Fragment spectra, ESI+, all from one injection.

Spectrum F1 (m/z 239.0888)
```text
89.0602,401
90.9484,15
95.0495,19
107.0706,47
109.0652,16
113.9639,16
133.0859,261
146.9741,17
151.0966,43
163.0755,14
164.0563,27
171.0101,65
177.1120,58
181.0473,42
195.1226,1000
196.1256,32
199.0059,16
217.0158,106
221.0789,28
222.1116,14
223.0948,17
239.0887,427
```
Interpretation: Composition C10H16NaO5+; not identified further. A better scan would help confirm this. Some main peaks are unassigned, so the spectrum may be mixed. Retention 39 s.

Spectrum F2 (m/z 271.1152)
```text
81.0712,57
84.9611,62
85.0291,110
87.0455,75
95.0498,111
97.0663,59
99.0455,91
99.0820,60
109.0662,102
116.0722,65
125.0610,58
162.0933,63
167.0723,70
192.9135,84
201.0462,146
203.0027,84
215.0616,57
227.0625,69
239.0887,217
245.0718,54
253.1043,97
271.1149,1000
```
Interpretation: Losses from the precursor: H2O to 253.1043, CH4O to 239.0887. Retention 40 s.

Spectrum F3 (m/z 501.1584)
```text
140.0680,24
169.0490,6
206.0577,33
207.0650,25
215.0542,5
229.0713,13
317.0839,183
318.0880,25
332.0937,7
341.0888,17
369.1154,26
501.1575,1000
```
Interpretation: Tentatively COc1cc(OC)c(OC2OC(COC3OCC(O)(CO)C3O)C(O)C(O)C2O)c(OC)c1 or a related isomer (C20H30O13, [M+Na]+). Estimated probability 0.51. Retention 38 s.
Peak assignments: 501.1575 precursor | 369.1154 C15H22NaO9+ loss of C5H8O4 | 317.0839 C11H18NaO9+ loss of C9H12O4 | 229.0713 C10H13O6+ | 207.0650 C11H11O4+ | 206.0577 C11H10O4+•

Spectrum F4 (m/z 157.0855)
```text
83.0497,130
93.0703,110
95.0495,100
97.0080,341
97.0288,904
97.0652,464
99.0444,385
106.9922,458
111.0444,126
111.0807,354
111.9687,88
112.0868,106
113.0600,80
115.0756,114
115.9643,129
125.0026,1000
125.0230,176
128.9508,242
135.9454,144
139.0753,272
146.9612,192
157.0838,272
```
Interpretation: C8H13O3+; most likely C8H12O3 as [M+H]+. No structure assigned. A better scan would help confirm this. Estimated probability 0.81. Retention 38 s.
Peak assignments: 139.0753 C8H11O2+ loss of H2O | 115.0756 C6H11O2+ loss of C2H2O | 113.0600 C6H9O2+ loss of C2H4O | 111.0807 C7H11O+ loss of CH2O2 | 111.0444 C6H7O2+ loss of C2H6O | 99.0444 C5H7O2+ loss of C3H6O | 97.0652 C6H9O+ loss of C2H4O2 | 97.0288 C5H5O2+ loss of C3H8O | 95.0495 C6H7O+ loss of C2H6O2 | 93.0703 C7H9+ loss of CH2O2 + H2O | 83.0497 C5H7O+ loss of C3H6O2

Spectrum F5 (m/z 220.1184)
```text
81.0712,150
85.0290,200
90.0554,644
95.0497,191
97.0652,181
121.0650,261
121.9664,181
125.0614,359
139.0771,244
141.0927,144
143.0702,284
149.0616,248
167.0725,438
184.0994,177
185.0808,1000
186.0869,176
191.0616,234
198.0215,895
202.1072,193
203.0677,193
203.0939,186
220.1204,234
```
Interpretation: Composition C9H18NO5+; not identified further. A better scan would help confirm this. Retention 41 s.

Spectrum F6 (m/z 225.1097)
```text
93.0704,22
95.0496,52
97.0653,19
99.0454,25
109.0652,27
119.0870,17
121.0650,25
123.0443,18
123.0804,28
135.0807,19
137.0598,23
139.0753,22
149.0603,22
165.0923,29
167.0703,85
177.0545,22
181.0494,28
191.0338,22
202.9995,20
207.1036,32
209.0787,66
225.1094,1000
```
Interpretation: C10H18NaO4+; most likely C10H18O4 as [M+Na]+. No structure assigned. Retention 43 s.

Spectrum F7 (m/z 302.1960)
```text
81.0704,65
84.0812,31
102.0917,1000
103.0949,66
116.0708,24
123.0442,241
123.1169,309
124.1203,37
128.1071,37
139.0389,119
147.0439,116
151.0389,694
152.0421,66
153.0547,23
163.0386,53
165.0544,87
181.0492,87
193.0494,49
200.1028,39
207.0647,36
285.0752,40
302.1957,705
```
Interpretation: Likely CC1(C)CC(OC(=O)CCC(=O)O)CC(C)(C)N1CCO (C15H27NO5, [M+H]+). Estimated probability 0.70. Retention 42 s.
Candidates for C15H27NO5 [M+H]+, with the chance of each: CC1(C)CC(OC(=O)CCC(=O)O)CC(C)(C)N1CCO (70%) | something else (30%)
Peak assignments: 302.1957 precursor | 165.0544 C9H9O3+ loss of C6H19NO2 | 163.0386 C9H7O3+ loss of C6H21NO2 | 151.0389 C8H7O3+ loss of C7H21NO2 | 147.0439 C9H7O2+ loss of C6H21NO3 | 139.0389 C7H7O3+ loss of C8H21NO2 | 123.1169 C9H15+ loss of C6H13NO5 | 123.0442 C7H7O2+ loss of C8H21NO3 | 102.0917 C5H12NO+ | 81.0704 C6H9+

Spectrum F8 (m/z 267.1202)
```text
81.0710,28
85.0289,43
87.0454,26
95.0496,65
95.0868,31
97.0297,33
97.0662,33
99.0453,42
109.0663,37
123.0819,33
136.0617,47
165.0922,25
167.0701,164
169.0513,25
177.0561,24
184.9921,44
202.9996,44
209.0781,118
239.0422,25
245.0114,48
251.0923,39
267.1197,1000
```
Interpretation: Tentative composition C12H20NaO5+. A better scan would help confirm this. Retention 44 s.

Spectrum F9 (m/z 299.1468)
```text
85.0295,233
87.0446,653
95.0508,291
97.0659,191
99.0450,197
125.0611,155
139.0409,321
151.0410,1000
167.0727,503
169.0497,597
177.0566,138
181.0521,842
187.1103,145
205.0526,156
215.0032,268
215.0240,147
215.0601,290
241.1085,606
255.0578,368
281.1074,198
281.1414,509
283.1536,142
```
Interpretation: Fragments with one fitting formula: 87.0446 C4H7O2+. Retention 43 s.

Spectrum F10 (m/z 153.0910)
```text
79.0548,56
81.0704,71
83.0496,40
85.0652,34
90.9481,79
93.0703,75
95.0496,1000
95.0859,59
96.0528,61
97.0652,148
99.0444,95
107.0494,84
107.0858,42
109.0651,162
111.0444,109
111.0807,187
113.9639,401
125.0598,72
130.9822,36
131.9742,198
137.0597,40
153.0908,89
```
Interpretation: C9H13O2+; most likely C9H12O2 as [M+H]+. No structure assigned. Estimated probability 0.70. Retention 37 s.
Peak assignments: 153.0908 precursor | 125.0598 C7H9O2+ loss of C2H4 | 111.0807 C7H11O+ loss of C2H2O | 111.0444 C6H7O2+ loss of C3H6 | 109.0651 C7H9O+ loss of C2H4O | 107.0858 C8H11+ loss of CH2O2 | 107.0494 C7H7O+ loss of C2H6O | 99.0444 C5H7O2+ loss of C4H6 | 97.0652 C6H9O+ loss of C3H4O | 95.0859 C7H11+ loss of C2H2O2 | 95.0496 C6H7O+ loss of C3H6O | 93.0703 C7H9+ loss of C2H4O2 | 81.0704 C6H9+ loss of C3H4O2 | 79.0548 C6H7+ loss of C3H6O2

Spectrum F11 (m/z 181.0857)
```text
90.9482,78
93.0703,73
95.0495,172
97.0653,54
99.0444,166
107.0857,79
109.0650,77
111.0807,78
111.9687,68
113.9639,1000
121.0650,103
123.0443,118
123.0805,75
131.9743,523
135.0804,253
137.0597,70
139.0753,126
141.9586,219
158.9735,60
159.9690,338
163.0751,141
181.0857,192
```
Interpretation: Tentative composition C10H13O3+. Some main peaks are unassigned, so the spectrum may be mixed. Retention 41 s.

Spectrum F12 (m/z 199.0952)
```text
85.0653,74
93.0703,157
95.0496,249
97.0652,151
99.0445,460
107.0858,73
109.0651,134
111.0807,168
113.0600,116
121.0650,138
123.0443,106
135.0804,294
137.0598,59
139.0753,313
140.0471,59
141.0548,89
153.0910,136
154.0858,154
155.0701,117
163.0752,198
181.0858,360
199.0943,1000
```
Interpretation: Losses from the precursor: H2O to 181.0858, 2 H2O to 163.0752, CH2O2 to 153.0910, C2H4O2 to 139.0753. Fragments with one fitting formula: 155.0701 C8H11O3+, 141.0548 C7H9O3+, 123.0443 C7H7O2+, 121.0650 C8H9O+, 113.0600 C6H9O2+, 111.0807 C7H11O+, 109.0651 C7H9O+, 107.0858 C8H11+, 99.0445 C5H7O2+, 97.0652 C6H9O+, 95.0496 C6H7O+, 93.0703 C7H9+, 85.0653 C5H9O+. Retention 43 s.

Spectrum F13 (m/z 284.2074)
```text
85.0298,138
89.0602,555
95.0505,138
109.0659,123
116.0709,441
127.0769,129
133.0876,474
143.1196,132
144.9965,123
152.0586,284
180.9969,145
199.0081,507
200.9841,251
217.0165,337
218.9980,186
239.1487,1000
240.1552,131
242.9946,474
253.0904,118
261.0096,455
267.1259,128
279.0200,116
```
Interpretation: Composition C12H30NO6+; not identified further. A better scan would help confirm this. Retention 39 s.

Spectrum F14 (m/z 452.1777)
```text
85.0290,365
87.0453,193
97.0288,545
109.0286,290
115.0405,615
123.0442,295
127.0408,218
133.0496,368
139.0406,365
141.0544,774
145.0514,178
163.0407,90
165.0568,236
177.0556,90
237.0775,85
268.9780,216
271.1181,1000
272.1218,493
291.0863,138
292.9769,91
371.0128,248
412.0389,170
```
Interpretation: Tentative composition C18H30NO12+. Estimated probability 0.87. Retention 40 s.
Peak assignments: 291.0863 C15H15O6+ loss of C3H15NO6 | 271.1181 C13H19O6+ loss of C5H11NO6 | 268.9780 C6H5O12+ loss of C12H25N | 177.0556 C10H9O3+ | 165.0568 C12H7N+• | 141.0544 C7H9O3+ | 133.0496 C5H9O4+ | 123.0442 C7H7O2+ | 109.0286 C6H5O2+ | 97.0288 C5H5O2+ | 85.0290 C4H5O2+

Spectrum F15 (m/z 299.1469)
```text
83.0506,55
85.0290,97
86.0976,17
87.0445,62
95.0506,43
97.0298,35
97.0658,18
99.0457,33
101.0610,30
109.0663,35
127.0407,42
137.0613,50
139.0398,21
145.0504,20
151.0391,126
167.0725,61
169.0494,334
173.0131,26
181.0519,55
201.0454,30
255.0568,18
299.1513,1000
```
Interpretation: Fragments with one fitting formula: 87.0445 C4H7O2+, 85.0290 C4H5O2+. Retention 38 s.

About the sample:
Listed for the study as a whole: Homo sapiens, environmental samples
Mass spectrometer: Orbitrap (Q-Exactive)
Preparation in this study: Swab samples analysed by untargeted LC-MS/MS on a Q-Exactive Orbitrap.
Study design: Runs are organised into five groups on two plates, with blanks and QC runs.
Sample metadata: material: swab
Accession: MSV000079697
